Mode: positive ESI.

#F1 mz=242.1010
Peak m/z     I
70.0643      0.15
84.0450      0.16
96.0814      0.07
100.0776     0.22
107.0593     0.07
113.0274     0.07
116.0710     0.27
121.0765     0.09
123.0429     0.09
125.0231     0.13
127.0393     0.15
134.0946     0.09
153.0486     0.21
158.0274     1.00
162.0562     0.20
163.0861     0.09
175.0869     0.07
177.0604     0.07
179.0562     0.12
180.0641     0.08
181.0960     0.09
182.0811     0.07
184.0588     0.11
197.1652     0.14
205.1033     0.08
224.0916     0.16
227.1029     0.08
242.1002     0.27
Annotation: Composition C9H17NNaO5+; not identified further. Another ion of the same compound would help confirm this. Retention 0.6 min.

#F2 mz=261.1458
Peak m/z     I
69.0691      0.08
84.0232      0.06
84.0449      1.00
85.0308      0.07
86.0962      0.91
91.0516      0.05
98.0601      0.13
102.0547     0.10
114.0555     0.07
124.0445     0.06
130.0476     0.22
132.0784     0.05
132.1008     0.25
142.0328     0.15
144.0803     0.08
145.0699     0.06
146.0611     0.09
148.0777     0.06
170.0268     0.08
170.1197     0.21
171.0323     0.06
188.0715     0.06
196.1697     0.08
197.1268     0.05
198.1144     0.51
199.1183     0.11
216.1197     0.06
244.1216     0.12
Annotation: Likely gamma-Glutamylleucine, CC(C)CC(NC(=O)CCC(N)C(=O)O)C(=O)O or a close isomer (C11H20N2O5, [M+H]+). Likely class: Carboxylic acids and derivatives. A better scan would help confirm this. Estimated probability 0.85. Retention 1.0 min.
Possible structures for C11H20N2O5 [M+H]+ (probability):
  gamma-Glutamylleucine, CC(C)CC(NC(=O)CCC(N)C(=O)O)C(=O)O (0.43)
  gamma-Glu-Ile, CCC(C)C(NC(=O)CCC(N)C(=O)O)C(=O)O (0.04)
  CC(C)CC(NC(CCC(N)=O)C(=O)O)C(=O)O (0.03)
  Glu-Leu, CC(C)CC(NC(=O)C(N)CCC(=O)O)C(=O)O (0.03)
  none of these (0.47)
Fragment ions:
  146.0611: C9H8NO+
  144.0803: C10H10N+
  114.0555: C5H8NO2+
  102.0547: C4H8NO2+
  98.0601: C5H8NO+
  86.0962: C5H12N+
  84.0449: C4H6NO+
  69.0691: C5H9+

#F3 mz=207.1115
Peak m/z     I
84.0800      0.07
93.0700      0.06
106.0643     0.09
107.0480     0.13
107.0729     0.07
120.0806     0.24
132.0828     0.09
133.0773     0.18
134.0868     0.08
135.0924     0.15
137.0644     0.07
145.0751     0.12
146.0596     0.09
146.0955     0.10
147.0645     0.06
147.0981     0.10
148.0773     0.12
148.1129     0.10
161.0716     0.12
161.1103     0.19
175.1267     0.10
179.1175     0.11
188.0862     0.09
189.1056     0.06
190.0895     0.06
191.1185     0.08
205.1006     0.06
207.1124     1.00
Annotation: Composition C9H16N2NaO2+; not identified further. Another ion of the same compound would help confirm this. Retention 0.8 min.

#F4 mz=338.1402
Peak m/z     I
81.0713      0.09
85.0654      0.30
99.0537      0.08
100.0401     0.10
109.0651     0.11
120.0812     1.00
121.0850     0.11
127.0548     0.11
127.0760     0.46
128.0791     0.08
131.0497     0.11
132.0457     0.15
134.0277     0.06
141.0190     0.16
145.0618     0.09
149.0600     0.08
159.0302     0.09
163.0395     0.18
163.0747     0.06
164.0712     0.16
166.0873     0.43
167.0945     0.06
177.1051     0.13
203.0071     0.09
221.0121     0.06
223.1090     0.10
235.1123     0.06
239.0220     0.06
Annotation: Low-mass fragments fit 166.0873 C9H12NO2+, 141.0190 C6H5O4+, 127.0760 C7H11O2+, 127.0548 C10H7+, 120.0812 C8H10N+, 109.0651 C7H9O+, 100.0401 C4H6NO2+, 85.0654 C5H9O+. Formula: undetermined. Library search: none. Retention 1.3 min.

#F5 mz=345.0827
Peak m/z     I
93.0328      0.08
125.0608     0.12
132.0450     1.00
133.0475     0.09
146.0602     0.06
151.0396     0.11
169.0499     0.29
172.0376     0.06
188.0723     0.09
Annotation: Composition C14H17O10+; not identified further. A better scan would help confirm this. Much of the strong signal is not assigned to this ion. Retention 1.0 min.

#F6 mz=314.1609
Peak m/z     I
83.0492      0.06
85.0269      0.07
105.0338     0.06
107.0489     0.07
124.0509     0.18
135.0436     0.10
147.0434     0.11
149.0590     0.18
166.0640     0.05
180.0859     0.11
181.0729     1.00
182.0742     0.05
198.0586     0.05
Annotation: Best ion formula, uncertain: C15H24NO6+. A better scan would help confirm this. Estimated probability 0.70. Retention 1.5 min.
Fragment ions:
  181.0729: C9H11NO3+•
  135.0436: C8H7O2+
  107.0489: C7H7O+
  105.0338: C7H5O+
  83.0492: C5H7O+

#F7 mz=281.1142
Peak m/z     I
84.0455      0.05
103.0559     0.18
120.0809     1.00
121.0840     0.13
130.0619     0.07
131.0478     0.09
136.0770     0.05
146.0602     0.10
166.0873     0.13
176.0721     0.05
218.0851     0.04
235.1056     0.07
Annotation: C13H17N2O5+; most likely C13H16N2O5 as [M+H]+. No structure assigned. Likely class: Carboxylic acids and derivatives. A better scan would help confirm this. Estimated probability 0.87. Retention 1.4 min.
Possible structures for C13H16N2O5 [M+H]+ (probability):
  Asp-Phe, NC(CC(=O)O)C(=O)NC(Cc1ccccc1)C(=O)O (0.30)
  H-phe-asp-oh, NC(Cc1ccccc1)C(=O)NC(CC(=O)O)C(=O)O (0.12)
  beta-aspartyl-phenylalanine, NC(CC(=O)NC(Cc1ccccc1)C(=O)O)C(=O)O (0.06)
  O=C(O)NCCC(=O)NC(Cc1ccccc1)C(=O)O (in silico) (0.04)
  none of these (0.48)
Fragment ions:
  176.0721: C10H10NO2+
  166.0873: C9H12NO2+
  146.0602: C9H8NO+
  136.0770: C8H10NO+
  120.0809: C8H10N+
  84.0455: C4H6NO+

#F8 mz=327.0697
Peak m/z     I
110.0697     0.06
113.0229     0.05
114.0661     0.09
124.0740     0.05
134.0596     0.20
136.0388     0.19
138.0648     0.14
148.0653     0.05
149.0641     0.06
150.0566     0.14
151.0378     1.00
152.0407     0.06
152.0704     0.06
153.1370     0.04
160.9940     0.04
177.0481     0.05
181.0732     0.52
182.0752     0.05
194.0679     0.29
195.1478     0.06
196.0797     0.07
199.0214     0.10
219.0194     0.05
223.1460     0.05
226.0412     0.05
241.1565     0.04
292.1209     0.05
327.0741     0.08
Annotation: Composition C12H16NaO9+; not identified further. A better scan would help confirm this. Much of the strong signal is not assigned to this ion. Retention 0.7 min.

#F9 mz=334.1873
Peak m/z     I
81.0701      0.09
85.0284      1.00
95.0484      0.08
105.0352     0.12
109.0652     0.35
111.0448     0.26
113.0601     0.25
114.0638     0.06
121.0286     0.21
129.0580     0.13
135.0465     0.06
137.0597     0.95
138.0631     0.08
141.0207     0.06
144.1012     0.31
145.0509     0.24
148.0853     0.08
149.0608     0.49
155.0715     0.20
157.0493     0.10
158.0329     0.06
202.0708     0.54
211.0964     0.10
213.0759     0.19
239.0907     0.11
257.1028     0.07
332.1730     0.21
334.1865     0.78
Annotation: Probably CAR 8:1;O3, C15H27NO7, as [M+H]+. Estimated probability 0.71. Retention 0.8 min.
Fragment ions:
  334.1865: C15H28NO7+ (precursor)
  257.1028: C12H17O6+ loss of C3H11NO
  202.0708: C8H12NO5+
  157.0493: C7H9O4+
  155.0715: C8H11O3+
  149.0608: C9H9O2+
  145.0509: C6H9O4+
  137.0597: C8H9O2+
  129.0580: C9H7N+•
  121.0286: C7H5O2+
  113.0601: C6H9O2+
  111.0448: C6H7O2+
  109.0652: C7H9O+
  95.0484: C6H7O+
  85.0284: C4H5O2+
  81.0701: C6H9+

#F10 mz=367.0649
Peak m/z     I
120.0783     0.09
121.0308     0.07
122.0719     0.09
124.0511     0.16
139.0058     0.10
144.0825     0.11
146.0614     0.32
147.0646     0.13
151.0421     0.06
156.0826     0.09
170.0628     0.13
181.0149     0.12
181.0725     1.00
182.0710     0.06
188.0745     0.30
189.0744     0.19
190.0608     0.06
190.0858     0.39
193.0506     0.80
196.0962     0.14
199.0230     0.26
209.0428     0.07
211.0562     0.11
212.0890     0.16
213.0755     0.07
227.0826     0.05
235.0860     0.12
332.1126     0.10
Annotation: Composition C14H16NaO10+; not identified further. Another ion of the same compound would help confirm this. Much of the strong signal is not assigned to this ion. Retention 1.0 min.

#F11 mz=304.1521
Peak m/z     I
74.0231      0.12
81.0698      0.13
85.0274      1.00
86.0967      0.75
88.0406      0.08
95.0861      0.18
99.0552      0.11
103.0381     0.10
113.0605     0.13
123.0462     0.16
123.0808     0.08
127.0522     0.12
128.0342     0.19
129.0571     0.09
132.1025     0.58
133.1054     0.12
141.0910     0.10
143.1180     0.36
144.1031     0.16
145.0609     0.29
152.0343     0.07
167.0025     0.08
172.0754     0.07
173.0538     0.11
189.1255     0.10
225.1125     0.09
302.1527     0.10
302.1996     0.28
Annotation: Best ion formula, uncertain: C12H22N3O6+. Estimated probability 0.74. Retention 0.9 min.
Fragment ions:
  172.0754: C11H10NO+
  152.0343: C7H6NO3+
  145.0609: C5H9N2O3+
  144.1031: C7H14NO2+
  143.1180: C7H15N2O+
  141.0910: C8H13O2+
  132.1025: C6H14NO2+
  128.0342: C5H6NO3+
  123.0808: C8H11O+
  113.0605: C6H9O2+
  99.0552: C4H7N2O+
  95.0861: C7H11+
  86.0967: C5H12N+
  81.0698: C6H9+
  74.0231: C2H4NO2+

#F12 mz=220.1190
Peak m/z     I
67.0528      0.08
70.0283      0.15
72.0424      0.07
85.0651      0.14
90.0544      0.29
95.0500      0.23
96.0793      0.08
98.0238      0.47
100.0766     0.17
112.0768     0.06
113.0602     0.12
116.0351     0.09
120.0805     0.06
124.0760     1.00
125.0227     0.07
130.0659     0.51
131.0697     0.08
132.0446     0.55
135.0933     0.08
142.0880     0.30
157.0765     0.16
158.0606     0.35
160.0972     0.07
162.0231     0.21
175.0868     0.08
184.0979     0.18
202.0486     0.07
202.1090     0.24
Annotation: Likely pantothenic acid, CC(C)(CO)C(O)C(=O)NCCC(=O)O (C9H17NO5, [M+H]+). Likely class: Organooxygen compounds. Estimated probability 0.80. Retention 0.6 min.
Possible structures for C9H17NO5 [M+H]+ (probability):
  pantothenic acid, CC(C)(CO)C(O)C(=O)NCCC(=O)O (0.80)
  3-[(3,5-dihydroxy-3-methylpentanoyl)amino]propanoic acid, CC(O)(CCO)CC(=O)NCCC(=O)O (0.03)
  none of these (0.17)
Fragment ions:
  184.0979: C9H14NO3+ loss of 2 H2O
  160.0972: C7H14NO3+ (*CNC(=O)C(O)C(C)(C)CO)
  132.0446: C8H6NO+ loss of CH12O4
  130.0659: C9H8N+ loss of H10O5
  125.0227: C6H5O3+ loss of C3H13NO2
  124.0760: C7H10NO+ loss of C2H8O4
  120.0805: C8H10N+
  116.0351: C4H6NO3+ (*C(=O)NCCC(=O)O)
  113.0602: C6H9O2+
  112.0768: C6H10NO+
  100.0766: C5H10NO+
  98.0238: C4H4NO2+
  95.0500: C6H7O+
  90.0544: C3H8NO2+
  85.0651: C5H9O+
  70.0283: C3H4NO+

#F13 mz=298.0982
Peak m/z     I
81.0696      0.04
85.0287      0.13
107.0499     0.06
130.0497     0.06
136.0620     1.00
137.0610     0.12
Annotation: [M+H]+ of C11H15N5O3S; a weak lead is 5'-methylthioadenosine, CSCC1OC(n2cnc3c(N)ncnc32)C(O)C1O or something close to it. Estimated probability 0.63. Retention 1.3 min.
Possible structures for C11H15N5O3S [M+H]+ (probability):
  5'-methylthioadenosine, CSCC1OC(n2cnc3c(N)ncnc32)C(O)C1O (0.23)
  CCSC1OC(n2cnc3c(N)ncnc32)C(O)C1O (in silico) (0.03)
  none of these (0.74)
Fragment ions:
  137.0610: C8H9O2+
  136.0620: C5H6N5+
  130.0497: C5H8NO3+
  107.0499: C7H7O+
  85.0287: C4H5O2+
  81.0696: C6H9+

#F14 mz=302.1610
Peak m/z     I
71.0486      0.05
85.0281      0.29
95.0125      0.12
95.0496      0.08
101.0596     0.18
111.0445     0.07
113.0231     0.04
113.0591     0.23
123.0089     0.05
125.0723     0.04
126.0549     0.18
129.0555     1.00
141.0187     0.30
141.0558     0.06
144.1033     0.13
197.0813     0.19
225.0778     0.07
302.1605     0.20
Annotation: Tentatively the lipid CAR 7:2;O2 (C14H23NO6, [M+H]+). Estimated probability 0.54. Retention 0.8 min.
Fragment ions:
  302.1605: C14H24NO6+ (precursor)
  197.0813: C10H13O4+
  141.0558: C7H9O3+
  141.0187: C6H5O4+
  129.0555: C6H9O3+
  126.0549: C6H8NO2+
  113.0591: C6H9O2+
  113.0231: C5H5O3+
  111.0445: C6H7O2+
  101.0596: C5H9O2+
  95.0496: C6H7O+
  95.0125: C5H3O2+
  85.0281: C4H5O2+
  71.0486: C4H7O+

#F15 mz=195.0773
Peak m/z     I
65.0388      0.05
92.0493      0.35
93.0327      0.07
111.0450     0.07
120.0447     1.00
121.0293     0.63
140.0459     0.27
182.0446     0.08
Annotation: Likely 4-Aminohippuric acid, Nc1ccc(C(=O)NCC(=O)O)cc1 (C9H10N2O3, [M+H]+). Likely class: Benzene and substituted derivatives. Estimated probability 0.79. Retention 0.8 min.
Possible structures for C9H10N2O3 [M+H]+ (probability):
  4-Aminohippuric acid, Nc1ccc(C(=O)NCC(=O)O)cc1 (0.79)
  none of these (0.21)
Fragment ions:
  121.0293: C7H5O2+ loss of C2H6N2O
  120.0447: C7H6NO+ (*C(=O)c1ccc(N)cc1)
  111.0450: C6H7O2+ loss of C3H4N2O
  92.0493: C6H6N+ (*c1ccc(N)cc1)
  65.0388: C5H5+

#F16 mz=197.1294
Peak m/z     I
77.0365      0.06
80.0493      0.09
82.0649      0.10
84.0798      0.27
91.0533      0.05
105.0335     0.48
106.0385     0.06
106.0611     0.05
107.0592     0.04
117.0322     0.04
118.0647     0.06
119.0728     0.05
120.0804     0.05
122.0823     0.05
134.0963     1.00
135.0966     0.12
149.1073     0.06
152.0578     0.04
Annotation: Tentatively alpha-Amino-1H-pyrrole-1-hexanoic acid, NC(CCCCn1cccc1)C(=O)O (C10H16N2O2, [M+H]+). Likely class: Carboxylic acids and derivatives. Estimated probability 0.57. Retention 1.6 min.
Possible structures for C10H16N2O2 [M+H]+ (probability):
  alpha-Amino-1H-pyrrole-1-hexanoic acid, NC(CCCCn1cccc1)C(=O)O (0.57)
  2-amino-6-(1H-pyrrol-2-yl)hexanoic acid, NC(CCCCc1ccc[nH]1)C(=O)O (0.05)
  none of these (0.38)
Fragment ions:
  149.1073: C9H13N2+ loss of CH4O2
  134.0963: C9H12N+ loss of CH5NO2
  120.0804: C8H10N+ loss of C2H7NO2
  118.0647: C8H8N+ loss of C2H9NO2
  105.0335: C7H5O+ loss of C3H12N2O
  82.0649: C5H8N+
  80.0493: C5H6N+

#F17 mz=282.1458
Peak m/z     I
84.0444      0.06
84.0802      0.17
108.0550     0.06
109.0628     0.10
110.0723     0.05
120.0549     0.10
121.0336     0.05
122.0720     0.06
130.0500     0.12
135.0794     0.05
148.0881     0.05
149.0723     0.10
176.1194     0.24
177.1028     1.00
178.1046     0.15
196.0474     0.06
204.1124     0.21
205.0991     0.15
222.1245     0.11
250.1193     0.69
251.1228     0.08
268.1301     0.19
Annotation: C13H20N3O4+; most likely C13H19N3O4 as [M+H]+. No structure assigned. Estimated probability 0.75. Retention 0.9 min.
Fragment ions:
  268.1301: C12H18N3O4+ loss of CH2
  250.1193: C12H16N3O3+ loss of CH4O
  222.1245: C11H16N3O2+ loss of C2H4O2
  177.1028: C10H13N2O+
  176.1194: C10H14N3+
  149.0723: C8H9N2O+
  148.0881: C8H10N3+
  130.0500: C5H8NO3+
  122.0720: C6H8N3+
  110.0723: C5H8N3+
  109.0628: C5H7N3+•
  108.0550: C5H6N3+
  84.0802: C5H10N+
  84.0444: C4H6NO+

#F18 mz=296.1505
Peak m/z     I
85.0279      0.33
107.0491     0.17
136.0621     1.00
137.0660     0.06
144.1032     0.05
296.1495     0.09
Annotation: Composition C15H22NO5+; not identified further. A better scan would help confirm this. Much of the strong signal is not assigned to this ion. Retention 1.2 min.

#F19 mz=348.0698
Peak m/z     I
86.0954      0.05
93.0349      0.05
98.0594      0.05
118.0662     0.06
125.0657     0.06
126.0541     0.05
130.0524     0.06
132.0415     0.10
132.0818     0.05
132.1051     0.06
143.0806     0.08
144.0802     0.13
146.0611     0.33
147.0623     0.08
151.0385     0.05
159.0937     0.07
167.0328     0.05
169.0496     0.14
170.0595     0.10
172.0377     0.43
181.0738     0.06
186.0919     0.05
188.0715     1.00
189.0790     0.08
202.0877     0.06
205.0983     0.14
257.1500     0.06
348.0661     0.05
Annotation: C14H15NNaO8+; most likely C14H15NO8 as [M+Na]+. No structure assigned. A better scan would help confirm this. Estimated probability 0.70. Retention 1.0 min.
Fragment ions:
  348.0661: C14H15NNaO8+ (precursor)
  202.0877: C12H12NO2+
  188.0715: C11H10NO2+
  186.0919: C12H12NO+
  172.0377: C8H7NNaO2+
  170.0595: C11H8NO+
  169.0496: C8H9O4+
  167.0328: C6H8NaO4+
  151.0385: C8H7O3+
  146.0611: C9H8NO+
  132.0818: C9H10N+
  132.0415: C6H7NNaO+
  118.0662: C8H8N+
  98.0594: C5H8NO+

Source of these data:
Organism or sample type: Homo sapiens
MS platform: maXis
Preparation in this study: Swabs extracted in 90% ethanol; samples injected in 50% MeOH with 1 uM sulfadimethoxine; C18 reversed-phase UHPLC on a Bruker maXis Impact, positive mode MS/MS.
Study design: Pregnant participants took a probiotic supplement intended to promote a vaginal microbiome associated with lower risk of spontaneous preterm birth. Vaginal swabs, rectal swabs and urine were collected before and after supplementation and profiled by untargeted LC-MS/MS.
Material: urine
Treatment: after probiotic supplement
Method: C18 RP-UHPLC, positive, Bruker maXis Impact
Clinical group: pregnant
Data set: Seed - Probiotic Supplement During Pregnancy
